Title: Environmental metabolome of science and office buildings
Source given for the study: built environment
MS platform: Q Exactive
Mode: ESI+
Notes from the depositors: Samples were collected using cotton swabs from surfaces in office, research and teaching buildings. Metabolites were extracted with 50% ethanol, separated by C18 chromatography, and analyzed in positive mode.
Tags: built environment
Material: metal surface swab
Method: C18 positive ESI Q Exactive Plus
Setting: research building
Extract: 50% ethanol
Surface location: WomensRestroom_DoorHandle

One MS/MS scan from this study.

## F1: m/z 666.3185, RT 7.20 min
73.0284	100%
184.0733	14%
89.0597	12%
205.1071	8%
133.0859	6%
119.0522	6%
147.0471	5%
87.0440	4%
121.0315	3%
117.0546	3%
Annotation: Low-mass fragments fit 89.0597 C4H9O2+, 73.0284 C3H5O2+.
